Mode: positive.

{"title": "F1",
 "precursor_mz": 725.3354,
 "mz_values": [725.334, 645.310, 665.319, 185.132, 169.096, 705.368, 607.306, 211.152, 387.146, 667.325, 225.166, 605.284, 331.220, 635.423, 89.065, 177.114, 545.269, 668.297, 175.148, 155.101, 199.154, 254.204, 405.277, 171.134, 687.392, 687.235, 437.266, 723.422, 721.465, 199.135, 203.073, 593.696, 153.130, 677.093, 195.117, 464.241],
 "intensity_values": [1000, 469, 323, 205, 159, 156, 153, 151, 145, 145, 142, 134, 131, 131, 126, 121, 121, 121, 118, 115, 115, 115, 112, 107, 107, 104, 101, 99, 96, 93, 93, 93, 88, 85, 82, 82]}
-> Best ion formula, uncertain: C34H54NaO15+. This scan alone may not settle the call. RT = 331 s

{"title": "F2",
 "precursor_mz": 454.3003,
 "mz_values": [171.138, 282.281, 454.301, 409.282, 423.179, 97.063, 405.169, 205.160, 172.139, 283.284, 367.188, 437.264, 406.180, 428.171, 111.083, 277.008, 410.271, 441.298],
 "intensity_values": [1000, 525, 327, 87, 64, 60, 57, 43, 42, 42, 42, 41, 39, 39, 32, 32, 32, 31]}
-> C21H44NO9+; most likely C21H40O9 as [M+NH4]+. No structure assigned. This scan alone may not settle the call. RT = 324 s.
Peaks:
m/z 454.301 C21H44NO9+ (precursor)
m/z 171.138 C10H19O2+
Structure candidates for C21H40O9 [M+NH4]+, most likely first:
21% CCCCCCCC(=O)OCCOCCOCCOCCOCCOCC(=O)OC
20% CCCCCCCC(=O)OCCOCCOCCOCCOCCOCCC(=O)O
59% not listed

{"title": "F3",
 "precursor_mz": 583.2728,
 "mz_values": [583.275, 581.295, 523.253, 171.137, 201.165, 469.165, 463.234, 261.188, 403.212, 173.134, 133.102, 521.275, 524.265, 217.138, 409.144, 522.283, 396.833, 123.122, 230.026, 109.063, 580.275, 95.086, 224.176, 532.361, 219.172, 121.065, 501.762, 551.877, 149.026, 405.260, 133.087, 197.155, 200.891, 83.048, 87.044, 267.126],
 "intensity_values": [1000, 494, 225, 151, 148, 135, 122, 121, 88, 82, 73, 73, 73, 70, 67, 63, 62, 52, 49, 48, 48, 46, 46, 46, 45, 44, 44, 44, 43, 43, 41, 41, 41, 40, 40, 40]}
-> Best ion formula, uncertain: C27H44NaO12+. This scan alone may not settle the call. RT = 327 s

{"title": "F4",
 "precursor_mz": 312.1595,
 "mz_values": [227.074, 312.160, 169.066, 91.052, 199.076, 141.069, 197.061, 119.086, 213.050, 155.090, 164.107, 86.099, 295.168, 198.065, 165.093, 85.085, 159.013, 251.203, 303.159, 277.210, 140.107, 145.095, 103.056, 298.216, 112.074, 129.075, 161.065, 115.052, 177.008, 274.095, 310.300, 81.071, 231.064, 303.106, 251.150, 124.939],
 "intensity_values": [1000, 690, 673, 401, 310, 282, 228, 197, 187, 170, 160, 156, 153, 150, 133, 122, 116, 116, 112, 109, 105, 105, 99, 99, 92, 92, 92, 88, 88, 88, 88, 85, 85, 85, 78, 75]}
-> Ion formula C19H22NO3+; adduct and structure open. RT = 324 s

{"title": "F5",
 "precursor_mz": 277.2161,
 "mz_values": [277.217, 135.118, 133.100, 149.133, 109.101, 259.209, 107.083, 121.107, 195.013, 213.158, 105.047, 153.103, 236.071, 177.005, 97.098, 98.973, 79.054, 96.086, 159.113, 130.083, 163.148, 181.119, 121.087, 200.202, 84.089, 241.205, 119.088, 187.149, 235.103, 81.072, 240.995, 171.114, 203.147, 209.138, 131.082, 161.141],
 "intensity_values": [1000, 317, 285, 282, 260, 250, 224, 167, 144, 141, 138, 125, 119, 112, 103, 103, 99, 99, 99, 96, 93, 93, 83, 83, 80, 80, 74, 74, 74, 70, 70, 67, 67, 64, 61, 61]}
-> Ion formula C18H29O2+; adduct and structure open. RT = 326 s

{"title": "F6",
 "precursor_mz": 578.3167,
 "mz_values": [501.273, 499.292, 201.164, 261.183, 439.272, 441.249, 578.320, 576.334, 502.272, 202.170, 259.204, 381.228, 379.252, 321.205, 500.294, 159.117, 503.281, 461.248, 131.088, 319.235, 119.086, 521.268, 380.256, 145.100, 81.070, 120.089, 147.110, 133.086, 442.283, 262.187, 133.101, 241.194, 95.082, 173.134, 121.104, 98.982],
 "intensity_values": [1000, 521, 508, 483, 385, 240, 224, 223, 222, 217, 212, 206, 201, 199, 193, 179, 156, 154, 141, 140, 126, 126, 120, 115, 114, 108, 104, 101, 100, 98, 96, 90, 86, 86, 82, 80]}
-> Best ion formula, uncertain: C27H48NO12+. This scan alone may not settle the call. RT = 329 s.
Peaks:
m/z 578.320 C27H48NO12+ (precursor)
m/z 503.281 C25H43O10+ (C2H5NO2 lost)
m/z 499.292 C26H43O9+ (CH5NO3 lost)
m/z 441.249 C23H37O8+ (C4H11NO4 lost)
m/z 380.256 C25H34NO2+ (C2H14O10 lost)
m/z 379.252 C25H33NO2+•
m/z 321.205 C19H29O4+
m/z 261.183 C17H25O2+
m/z 259.204 C18H27O+
m/z 241.194 C18H25+
m/z 201.164 C15H21+
m/z 159.117 C12H15+
m/z 145.100 C11H13+
m/z 119.086 C9H11+
m/z 81.070 C6H9+

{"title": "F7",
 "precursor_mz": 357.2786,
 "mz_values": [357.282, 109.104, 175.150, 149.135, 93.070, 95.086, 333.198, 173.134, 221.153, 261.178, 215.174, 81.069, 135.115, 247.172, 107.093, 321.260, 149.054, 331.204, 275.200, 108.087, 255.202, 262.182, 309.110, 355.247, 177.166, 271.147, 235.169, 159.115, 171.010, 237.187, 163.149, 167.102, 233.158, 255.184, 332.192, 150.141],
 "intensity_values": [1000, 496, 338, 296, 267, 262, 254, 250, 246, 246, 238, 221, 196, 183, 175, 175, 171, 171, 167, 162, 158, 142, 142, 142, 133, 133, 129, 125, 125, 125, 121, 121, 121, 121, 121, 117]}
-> Best ion formula, uncertain: C24H37O2+. RT = 320 s

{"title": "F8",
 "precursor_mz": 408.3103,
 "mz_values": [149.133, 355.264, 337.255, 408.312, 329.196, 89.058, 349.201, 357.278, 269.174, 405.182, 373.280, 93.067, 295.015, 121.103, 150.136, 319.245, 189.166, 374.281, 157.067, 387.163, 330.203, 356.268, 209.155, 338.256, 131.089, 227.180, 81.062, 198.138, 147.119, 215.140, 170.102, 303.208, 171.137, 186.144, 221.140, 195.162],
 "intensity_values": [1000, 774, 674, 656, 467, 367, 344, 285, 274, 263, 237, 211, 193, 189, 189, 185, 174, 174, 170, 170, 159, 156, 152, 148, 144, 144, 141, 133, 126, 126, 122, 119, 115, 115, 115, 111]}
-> Best ion formula, uncertain: C24H42NO4+. RT = 322 s

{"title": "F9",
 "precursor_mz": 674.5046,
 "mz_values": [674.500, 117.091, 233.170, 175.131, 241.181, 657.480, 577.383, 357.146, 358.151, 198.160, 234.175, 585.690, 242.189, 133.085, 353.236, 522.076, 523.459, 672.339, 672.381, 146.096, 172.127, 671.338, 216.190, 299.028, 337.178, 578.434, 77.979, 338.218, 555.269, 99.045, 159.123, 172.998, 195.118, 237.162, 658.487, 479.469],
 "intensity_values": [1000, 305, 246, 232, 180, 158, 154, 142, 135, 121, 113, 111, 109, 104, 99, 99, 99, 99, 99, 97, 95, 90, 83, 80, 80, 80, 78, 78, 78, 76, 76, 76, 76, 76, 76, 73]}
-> Best ion formula, uncertain: C33H72NO12+. This scan alone may not settle the call. RT = 319 s

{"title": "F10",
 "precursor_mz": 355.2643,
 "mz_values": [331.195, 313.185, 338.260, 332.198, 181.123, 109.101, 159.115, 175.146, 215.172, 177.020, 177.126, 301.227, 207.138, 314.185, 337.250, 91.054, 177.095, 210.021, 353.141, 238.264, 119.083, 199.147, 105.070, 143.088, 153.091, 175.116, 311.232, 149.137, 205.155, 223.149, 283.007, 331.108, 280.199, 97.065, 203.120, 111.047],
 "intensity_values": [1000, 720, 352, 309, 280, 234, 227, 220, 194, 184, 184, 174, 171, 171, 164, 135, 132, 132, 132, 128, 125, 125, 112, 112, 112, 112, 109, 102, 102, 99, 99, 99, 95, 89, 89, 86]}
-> Fragments with one fitting formula: 109.101 C8H13+, 105.070 C8H9+, 91.054 C7H7+. Formula: undetermined. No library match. RT = 323 s

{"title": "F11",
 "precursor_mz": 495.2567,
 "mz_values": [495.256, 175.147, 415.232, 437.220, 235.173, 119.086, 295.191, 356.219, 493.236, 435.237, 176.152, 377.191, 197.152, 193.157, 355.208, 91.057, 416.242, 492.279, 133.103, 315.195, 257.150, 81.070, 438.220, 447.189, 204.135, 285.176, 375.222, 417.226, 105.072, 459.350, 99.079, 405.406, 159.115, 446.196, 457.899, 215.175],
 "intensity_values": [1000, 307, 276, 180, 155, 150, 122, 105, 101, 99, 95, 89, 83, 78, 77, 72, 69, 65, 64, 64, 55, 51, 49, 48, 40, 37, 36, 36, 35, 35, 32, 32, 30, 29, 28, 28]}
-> Best ion formula, uncertain: C24H40NaO9+. This scan alone may not settle the call. RT = 319 s.
Peaks:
m/z 495.256 C24H40NaO9+ (precursor)
m/z 438.220 C21H35NaO8+•
m/z 416.242 C21H36O8+•
m/z 415.232 C21H35O8+ (C3H5NaO lost)
m/z 377.191 C19H30NaO6+ (C5H10O3 lost)
m/z 356.219 C19H32O6+•
m/z 355.208 C17H32NaO6+ (C7H8O3 lost)
m/z 295.191 C17H27O4+
m/z 257.150 C15H22NaO2+
m/z 197.152 C12H21O2+
m/z 193.157 C13H21O+
m/z 175.147 C13H19+
m/z 119.086 C9H11+
m/z 81.070 C6H9+

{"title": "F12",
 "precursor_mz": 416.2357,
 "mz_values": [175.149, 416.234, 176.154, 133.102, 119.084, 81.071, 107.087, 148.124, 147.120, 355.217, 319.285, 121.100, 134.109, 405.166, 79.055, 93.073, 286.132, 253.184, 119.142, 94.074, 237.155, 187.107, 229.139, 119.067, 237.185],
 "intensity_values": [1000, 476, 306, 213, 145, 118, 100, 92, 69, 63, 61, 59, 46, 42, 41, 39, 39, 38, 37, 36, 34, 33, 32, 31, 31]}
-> Best ion formula, uncertain: C23H34N3O2S+. This scan alone may not settle the call. RT = 326 s

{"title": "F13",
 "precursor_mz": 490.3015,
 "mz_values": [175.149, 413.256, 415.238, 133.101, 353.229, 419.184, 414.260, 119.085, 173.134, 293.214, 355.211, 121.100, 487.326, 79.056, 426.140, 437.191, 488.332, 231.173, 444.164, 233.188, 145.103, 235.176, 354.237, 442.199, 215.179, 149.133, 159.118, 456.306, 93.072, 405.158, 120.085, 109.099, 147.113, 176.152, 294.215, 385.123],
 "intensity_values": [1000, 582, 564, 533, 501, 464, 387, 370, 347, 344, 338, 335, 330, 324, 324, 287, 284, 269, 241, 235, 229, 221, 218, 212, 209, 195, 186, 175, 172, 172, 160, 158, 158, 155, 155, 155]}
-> Best ion formula, uncertain: C24H44NO9+. This scan alone may not settle the call. RT = 321 s

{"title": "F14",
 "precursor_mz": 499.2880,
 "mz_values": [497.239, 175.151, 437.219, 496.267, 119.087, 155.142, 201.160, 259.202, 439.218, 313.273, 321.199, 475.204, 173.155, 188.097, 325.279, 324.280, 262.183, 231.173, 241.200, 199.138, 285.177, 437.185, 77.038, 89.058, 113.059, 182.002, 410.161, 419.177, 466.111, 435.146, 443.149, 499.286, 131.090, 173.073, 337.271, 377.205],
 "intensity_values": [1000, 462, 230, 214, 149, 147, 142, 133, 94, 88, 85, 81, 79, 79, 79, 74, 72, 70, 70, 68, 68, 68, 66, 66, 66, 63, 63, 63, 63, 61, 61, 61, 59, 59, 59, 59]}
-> Best ion formula, uncertain: C26H43O9+. This scan alone may not settle the call. Some main peaks are unassigned, so the spectrum may be mixed. RT = 330 s

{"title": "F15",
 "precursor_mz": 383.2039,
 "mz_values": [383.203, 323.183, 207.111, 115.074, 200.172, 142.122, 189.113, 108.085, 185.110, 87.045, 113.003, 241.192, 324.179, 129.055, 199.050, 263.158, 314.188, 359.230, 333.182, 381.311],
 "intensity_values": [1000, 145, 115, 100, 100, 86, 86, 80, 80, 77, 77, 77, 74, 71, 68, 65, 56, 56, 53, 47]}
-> Best ion formula, uncertain: C18H32NaO7+. This scan alone may not settle the call. RT = 324 s

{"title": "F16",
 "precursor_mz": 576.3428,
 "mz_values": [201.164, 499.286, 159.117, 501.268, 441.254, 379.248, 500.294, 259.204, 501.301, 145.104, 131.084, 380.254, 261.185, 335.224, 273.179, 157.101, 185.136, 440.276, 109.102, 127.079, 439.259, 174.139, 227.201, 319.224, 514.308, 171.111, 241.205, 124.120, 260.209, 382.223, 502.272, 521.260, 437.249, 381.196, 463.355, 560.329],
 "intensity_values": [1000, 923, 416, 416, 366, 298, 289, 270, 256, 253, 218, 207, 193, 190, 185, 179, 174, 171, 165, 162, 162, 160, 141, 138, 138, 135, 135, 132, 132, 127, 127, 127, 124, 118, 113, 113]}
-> Fragments with one fitting formula: 159.117 C12H15+, 157.101 C12H13+, 109.102 C8H13+. Formula: undetermined. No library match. RT = 331 s

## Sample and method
Sample origin: Homo sapiens
MS platform: maXis impact HD
Extract: 90% ethanol-water
Material: stool (fecal swab)
Method: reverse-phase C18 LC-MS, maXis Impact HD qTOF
Dataset: American Gut Phase 1 - Metabolomics
